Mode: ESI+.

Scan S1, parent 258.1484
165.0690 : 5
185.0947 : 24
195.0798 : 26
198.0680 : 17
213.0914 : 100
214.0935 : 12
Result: Neutral losses: C2H7N to 213.0914. Ranked ion formulas (unconfirmed): C16H20NO2+ (score 0.91, explains 46%). The first would be C16H19NO2 as [M+H]+. If C16H20NO2+: main product ions: 213.0914 C14H13O2+, 195.0798 C14H11O+, 165.0690 C13H9+. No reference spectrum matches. RT = 3.0 min

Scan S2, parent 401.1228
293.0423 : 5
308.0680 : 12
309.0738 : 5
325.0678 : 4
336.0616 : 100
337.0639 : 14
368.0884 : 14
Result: Likely formula C21H20O8 ([M+H]+, ion C21H21O8+). Class: Naphthacenes. RT = 3.8 min.
Ranked candidates for C21H20O8 [M+H]+: 20% COc1cc(O)c2c(c1)C(=O)c1cc3c(c(O)c1C2=O)CC(OC)C(C)(O)C3O; 80% none of these
Fragment ions: 368.0884 = C20H16O7+•; 336.0616 = C19H12O6+•; 308.0680 = C18H12O5+•

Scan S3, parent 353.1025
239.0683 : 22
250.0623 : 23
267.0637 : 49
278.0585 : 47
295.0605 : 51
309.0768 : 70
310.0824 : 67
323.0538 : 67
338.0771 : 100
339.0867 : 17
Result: Ion formula probably C20H17O6+. RT = 4.7 min.
Fragment ions: 339.0867 = C19H15O6+ loss of CH2; 338.0771 = C19H14O6+•; 323.0538 = C18H11O6+ loss of C2H6; 310.0824 = C18H14O5+•; 309.0768 = C18H13O5+ loss of C2H4O; 295.0605 = C17H11O5+ loss of C3H6O; 267.0637 = C16H11O4+ loss of C4H6O2; 250.0623 = C16H10O3+•

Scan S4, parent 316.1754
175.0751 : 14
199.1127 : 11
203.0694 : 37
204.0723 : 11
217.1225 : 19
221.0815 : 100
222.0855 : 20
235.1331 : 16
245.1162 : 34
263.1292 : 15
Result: Tentatively Hydroheptilidic-acid, CC(C)C1CCC2(O)COC(=O)C2C1C=C(CO)C(=O)O or a related isomer (C15H22O6, [M+NH4]+). Class: Prenol lipids. RT = 3.3 min.
Ranked candidates for C15H22O6 [M+NH4]+: 30% Hydroheptilidic-acid, CC(C)C1CCC2(O)COC(=O)C2C1C=C(CO)C(=O)O; 12% CC(C)C1CCC(O)(CO)C2C(=O)OCC(C(=O)O)=CC12; 58% none of these
Fragment ions: 245.1162 = C15H17O3+ loss of H9NO3; 235.1331 = C14H19O3+ loss of CH7NO3; 221.0815 = C12H13O4+ loss of C3H13NO2; 217.1225 = C14H17O2+ loss of CH9NO4; 203.0694 = C12H11O3+

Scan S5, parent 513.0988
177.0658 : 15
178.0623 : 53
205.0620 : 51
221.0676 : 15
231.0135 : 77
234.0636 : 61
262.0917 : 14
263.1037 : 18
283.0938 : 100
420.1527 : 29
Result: Ranked ion formulas (unconfirmed): C17H23N4NaO11P+ (score 0.48, explains 91%). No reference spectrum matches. RT = 3.7 min

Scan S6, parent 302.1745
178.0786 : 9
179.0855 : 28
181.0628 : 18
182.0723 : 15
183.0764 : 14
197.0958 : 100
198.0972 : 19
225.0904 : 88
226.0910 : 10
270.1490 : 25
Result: Ion formula probably C18H24NO3+. This scan alone may not settle the call. RT = 3.4 min.
Fragment ions: 270.1490 = C17H20NO2+ loss of CH4O; 225.0904 = C15H13O2+ loss of C3H11NO; 197.0958 = C14H13O+; 182.0723 = C13H10O+•

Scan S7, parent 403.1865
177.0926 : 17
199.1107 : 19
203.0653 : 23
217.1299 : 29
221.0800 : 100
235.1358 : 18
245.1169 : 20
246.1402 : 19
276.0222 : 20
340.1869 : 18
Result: Ion formula probably C21H27N2O6+. This scan alone may not settle the call. RT = 2.6 min.
Fragment ions: 246.1402 = C19H18+•; 245.1169 = C15H17O3+; 235.1358 = C17H17N+•; 221.0800 = C12H13O4+; 203.0653 = C7H11N2O5+; 199.1107 = C14H15O+

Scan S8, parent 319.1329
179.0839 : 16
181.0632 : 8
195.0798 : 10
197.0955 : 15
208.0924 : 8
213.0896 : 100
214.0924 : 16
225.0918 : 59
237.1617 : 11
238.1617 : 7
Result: Ion formula probably C21H19O3+. RT = 4.4 min

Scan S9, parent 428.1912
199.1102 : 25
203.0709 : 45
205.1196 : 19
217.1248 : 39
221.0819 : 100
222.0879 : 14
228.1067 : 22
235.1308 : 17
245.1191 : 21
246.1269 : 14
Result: Ion formula probably C20H30NO9+. RT = 3.0 min

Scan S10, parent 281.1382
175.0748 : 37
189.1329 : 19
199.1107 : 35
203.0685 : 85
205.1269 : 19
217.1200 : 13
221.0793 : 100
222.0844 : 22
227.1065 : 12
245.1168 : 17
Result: Likely formula C15H20O5 ([M+H]+, ion C15H21O5+). RT = 3.3 min

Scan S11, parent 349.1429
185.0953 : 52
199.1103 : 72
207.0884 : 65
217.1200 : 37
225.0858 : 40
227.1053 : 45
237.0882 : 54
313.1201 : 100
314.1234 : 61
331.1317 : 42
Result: Ion formula C22H21O4+; adduct and structure open. This scan alone may not settle the call. Some main peaks are unassigned, so the spectrum may be mixed. RT = 4.3 min

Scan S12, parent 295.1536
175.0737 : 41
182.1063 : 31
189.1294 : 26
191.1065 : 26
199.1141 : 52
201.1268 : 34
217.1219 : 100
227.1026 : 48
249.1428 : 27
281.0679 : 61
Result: Ion formula probably C16H23O5+. Some main peaks are unassigned, so the spectrum may be mixed. RT = 4.2 min

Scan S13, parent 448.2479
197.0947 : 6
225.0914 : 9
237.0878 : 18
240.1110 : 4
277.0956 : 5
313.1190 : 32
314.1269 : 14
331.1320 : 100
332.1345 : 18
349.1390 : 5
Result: Ion formula probably C28H34NO4+. RT = 4.1 min.
Fragment ions: 331.1320 = C22H19O3+; 225.0914 = C15H13O2+

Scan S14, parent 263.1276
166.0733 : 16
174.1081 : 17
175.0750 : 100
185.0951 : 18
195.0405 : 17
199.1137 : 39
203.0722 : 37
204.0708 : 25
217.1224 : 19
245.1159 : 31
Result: Ion formula C15H19O4+; adduct and structure open. RT = 4.1 min

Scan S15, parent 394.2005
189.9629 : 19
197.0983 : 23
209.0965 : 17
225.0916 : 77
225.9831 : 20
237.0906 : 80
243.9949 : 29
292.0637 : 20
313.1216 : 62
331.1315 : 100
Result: Ion formula probably C24H28NO4+. RT = 3.5 min.
Fragment ions: 331.1315 = C22H19O3+ loss of C2H9NO; 313.1216 = C22H17O2+ loss of C2H11NO2; 237.0906 = C16H13O2+; 225.0916 = C15H13O2+; 209.0965 = C15H13O+

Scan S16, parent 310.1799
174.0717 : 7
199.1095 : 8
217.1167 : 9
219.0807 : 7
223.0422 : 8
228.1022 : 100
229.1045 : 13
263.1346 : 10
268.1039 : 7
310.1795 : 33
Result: Ion formula probably C20H24NO2+. RT = 4.7 min.
Fragment ions: 310.1795 = C20H24NO2+ precursor; 228.1022 = C14H14NO2+ loss of C6H10

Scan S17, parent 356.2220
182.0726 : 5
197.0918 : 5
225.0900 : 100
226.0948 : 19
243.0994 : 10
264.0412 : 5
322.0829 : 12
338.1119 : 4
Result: Ion formula probably C22H30NO3+. RT = 3.7 min.
Fragment ions: 225.0900 = C15H13O2+

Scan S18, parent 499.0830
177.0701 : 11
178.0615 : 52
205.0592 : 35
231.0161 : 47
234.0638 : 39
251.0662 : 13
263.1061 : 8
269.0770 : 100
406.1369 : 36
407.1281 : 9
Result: Reads as calcium adduct ion (CaC16H24N2O12Na+). RT = 3.1 min

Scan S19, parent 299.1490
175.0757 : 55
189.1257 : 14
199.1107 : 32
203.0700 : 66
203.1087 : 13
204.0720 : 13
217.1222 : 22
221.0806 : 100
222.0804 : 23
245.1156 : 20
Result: Tentatively Hydroheptilidic-acid, CC(C)C1CCC2(O)COC(=O)C2C1C=C(CO)C(=O)O or a related isomer (C15H22O6, [M+H]+). Class: Prenol lipids. RT = 3.3 min.
Ranked candidates for C15H22O6 [M+H]+: 36% Hydroheptilidic-acid, CC(C)C1CCC2(O)COC(=O)C2C1C=C(CO)C(=O)O; 11% CC(C)C1CCC(O)(CO)C2C(=O)OCC(C(=O)O)=CC12; 4% C=C(C(=O)O)C(O)C1C(C(C)C)CCC2(O)COC(=O)C12; 49% none of these
Fragment ions: 221.0806 = C12H13O4+ loss of C3H10O2; 217.1222 = C14H17O2+ loss of CH6O4; 203.0700 = C12H11O3+ loss of C3H12O3; 199.1107 = C14H15O+

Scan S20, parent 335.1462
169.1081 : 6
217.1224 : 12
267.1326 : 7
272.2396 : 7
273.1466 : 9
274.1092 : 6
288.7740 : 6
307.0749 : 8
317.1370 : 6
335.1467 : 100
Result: Ion formula probably C16H24NaO6+. RT = 4.2 min

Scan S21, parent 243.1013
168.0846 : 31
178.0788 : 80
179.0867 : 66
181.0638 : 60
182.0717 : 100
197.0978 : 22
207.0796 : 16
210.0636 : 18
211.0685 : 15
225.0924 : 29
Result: Ion formula C15H15O3+; adduct and structure open. RT = 4.0 min

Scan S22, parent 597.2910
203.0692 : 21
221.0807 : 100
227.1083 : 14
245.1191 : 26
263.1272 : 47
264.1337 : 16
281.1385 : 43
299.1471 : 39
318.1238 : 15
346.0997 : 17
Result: Ion formula probably C30H45O12+. This ion alone may not settle the call. RT = 3.3 min.
Fragment ions: 318.1238 = C21H18O3+•; 281.1385 = C15H21O5+; 263.1272 = C15H19O4+; 221.0807 = C12H13O4+; 203.0692 = C12H11O3+

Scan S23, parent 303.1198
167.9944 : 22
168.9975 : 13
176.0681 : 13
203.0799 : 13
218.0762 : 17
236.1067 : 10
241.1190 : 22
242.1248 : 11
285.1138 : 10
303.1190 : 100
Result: Ion formula probably C15H20NaO5+. RT = 4.1 min

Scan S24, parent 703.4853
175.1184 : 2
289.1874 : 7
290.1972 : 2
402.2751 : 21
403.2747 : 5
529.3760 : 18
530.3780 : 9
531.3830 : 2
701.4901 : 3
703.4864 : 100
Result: Ion formula probably C36H63N8O6+. RT = 3.8 min.
Ranked candidates for C36H62N8O6 [M+H]+: 16% CCC(C)C(C(=O)NC(CCCN=C(N)N)C(=O)O)N(C)C(=O)C(CC(C)C)NC(=O)C(Cc1ccccc1)NC(=O)C(CC(C)C)N(C)C; 84% none of these
Fragment ions: 703.4864 = C36H63N8O6+ precursor; 530.3780 = C25H50N6O6+•; 402.2751 = C23H36N3O3+; 175.1184 = C6H15N4O2+

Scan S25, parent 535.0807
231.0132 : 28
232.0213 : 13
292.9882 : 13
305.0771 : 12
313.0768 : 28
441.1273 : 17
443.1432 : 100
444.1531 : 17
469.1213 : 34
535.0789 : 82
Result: Ranked ion formulas (unconfirmed): C21H24N2NaO9S2+ (score 0.16, explains 82%). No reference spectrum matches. RT = 3.8 min

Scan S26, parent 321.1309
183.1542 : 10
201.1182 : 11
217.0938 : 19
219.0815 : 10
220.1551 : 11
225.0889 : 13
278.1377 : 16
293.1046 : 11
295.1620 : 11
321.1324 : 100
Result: Ion formula C15H22NaO6+; adduct and structure open. This ion alone may not settle the call. RT = 3.3 min

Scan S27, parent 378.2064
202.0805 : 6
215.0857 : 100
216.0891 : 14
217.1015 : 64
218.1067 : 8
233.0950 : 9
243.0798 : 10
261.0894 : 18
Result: Ion formula probably C24H28NO3+. RT = 4.6 min.
Fragment ions: 233.0950 = C17H13O+; 217.1015 = C17H13+; 215.0857 = C17H11+

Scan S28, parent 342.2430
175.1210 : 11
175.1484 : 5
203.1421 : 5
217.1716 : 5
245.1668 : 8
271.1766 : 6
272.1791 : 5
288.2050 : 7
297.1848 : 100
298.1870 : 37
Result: Ion formula probably C22H32NO2+. RT = 4.7 min.
Fragment ions: 297.1848 = C20H25O2+ loss of C2H7N; 203.1421 = C14H19O+; 175.1484 = C13H19+

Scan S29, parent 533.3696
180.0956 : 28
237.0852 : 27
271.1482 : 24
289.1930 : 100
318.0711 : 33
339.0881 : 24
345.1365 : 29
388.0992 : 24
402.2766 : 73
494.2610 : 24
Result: Formula: undetermined. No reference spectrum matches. RT = 4.4 min

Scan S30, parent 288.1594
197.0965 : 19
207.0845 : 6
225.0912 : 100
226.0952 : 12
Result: Ion formula C17H22NO3+; adduct and structure open. This scan alone may not settle the call. RT = 2.8 min.
Fragment ions: 225.0912 = C15H13O2+ loss of C2H9NO; 197.0965 = C14H13O+ loss of C3H9NO2

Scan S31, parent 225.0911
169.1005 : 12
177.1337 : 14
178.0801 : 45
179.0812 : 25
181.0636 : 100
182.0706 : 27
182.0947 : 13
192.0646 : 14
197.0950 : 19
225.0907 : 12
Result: Ion formula probably C15H13O2+. RT = 4.1 min

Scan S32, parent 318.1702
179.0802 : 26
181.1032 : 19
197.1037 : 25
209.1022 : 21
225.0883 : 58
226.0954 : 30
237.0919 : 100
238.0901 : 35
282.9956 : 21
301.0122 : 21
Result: Ion formula probably C18H24NO4+. Some main peaks are unassigned, so the spectrum may be mixed. RT = 2.7 min

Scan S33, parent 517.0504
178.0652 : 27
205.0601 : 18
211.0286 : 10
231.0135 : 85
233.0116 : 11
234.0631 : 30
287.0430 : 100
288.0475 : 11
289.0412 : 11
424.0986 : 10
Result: Likely formula C20H21ClN2O8S2 ([M+H]+, ion C20H22ClN2O8S2+). Class: Phenols. RT = 3.9 min.
Ranked candidates for C20H21ClN2O8S2 [M+H]+: 41% COc1ccc(C2SSC34CC5(O)C(Cl)C=CC(O)C5ON3C(=O)C2NC4=O)c(O)c1OC; 7% COc1cc(C2SSC34CC5(O)C(Cl)C=CC(O)C5ON3C(=O)C2NC4=O)cc(O)c1OC; 6% COc1cc(OC)c(O)c(C2SSC34CC5(O)C(Cl)C=CC(O)C5ON3C(=O)C2NC4=O)c1; 46% none of these
Fragment ions: 234.0631 = C11H10N2O4+•; 205.0601 = C10H9N2O3+; 178.0652 = C13H8N+

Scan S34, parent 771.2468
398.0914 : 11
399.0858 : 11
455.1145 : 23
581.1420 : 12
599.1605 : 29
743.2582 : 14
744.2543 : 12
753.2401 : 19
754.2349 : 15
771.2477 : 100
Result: Formula: undetermined. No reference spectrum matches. RT = 2.2 min

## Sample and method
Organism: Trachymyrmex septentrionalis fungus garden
Acquired on: maXis
This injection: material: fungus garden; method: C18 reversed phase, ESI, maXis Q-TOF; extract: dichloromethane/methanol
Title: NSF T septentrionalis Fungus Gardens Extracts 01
